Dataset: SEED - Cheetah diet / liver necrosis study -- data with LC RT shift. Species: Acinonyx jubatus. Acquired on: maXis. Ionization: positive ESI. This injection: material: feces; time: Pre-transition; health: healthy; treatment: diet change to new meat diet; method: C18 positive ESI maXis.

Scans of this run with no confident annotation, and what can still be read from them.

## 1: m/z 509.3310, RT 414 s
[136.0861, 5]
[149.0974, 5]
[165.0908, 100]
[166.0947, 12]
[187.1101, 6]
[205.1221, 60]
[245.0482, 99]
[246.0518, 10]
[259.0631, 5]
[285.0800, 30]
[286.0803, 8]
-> Ion C29H49O5S+, likely [M+H]+ of C29H48O5S; structure open. (p = 0.88).
Structure candidates for C29H48O5S [M+H]+, most likely first: Cc1c(C)c2c(c(C)c1OS(=O)(=O)O)CCC(C)(C=CCC(C)CCCC(C)CCCC(C)C)O2 (in silico) 0.10; not listed 0.90
Peak assignments: 165.0908 C10H13O2+; 205.1221 C13H17O2+; 245.0482 C10H13O5S+; 259.0631 C11H15O5S+

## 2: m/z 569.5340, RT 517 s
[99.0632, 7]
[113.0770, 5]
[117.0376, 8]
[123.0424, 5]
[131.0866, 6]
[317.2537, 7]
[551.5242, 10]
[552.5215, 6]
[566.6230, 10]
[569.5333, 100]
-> Reads as inorganic or metal-containing ion. This scan alone may not settle the call. (p = 0.76)

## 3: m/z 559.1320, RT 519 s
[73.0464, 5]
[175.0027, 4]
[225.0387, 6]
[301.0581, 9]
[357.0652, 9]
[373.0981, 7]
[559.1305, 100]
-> Ion C25H27N4O7S2+, likely [M+H]+ of C25H26N4O7S2; structure open. This scan alone may not settle the call. (p = 0.71).
Structure candidates for C25H26N4O7S2 [M+H]+, most likely first: COc1cccc(C=NNC(=O)C2CN(S(=O)(=O)c3ccccc3)CCN2S(=O)(=O)c2ccccc2)c1O 0.22; COc1cc(C=NNC(=O)C2CN(S(=O)(=O)c3ccccc3)CCN2S(=O)(=O)c2ccccc2)ccc1O 0.06; not listed 0.72
Peak assignments: 225.0387 C10H9O6+; 301.0581 C14H13N4S2+; 357.0652 C16H13N4O4S+; 559.1305 precursor
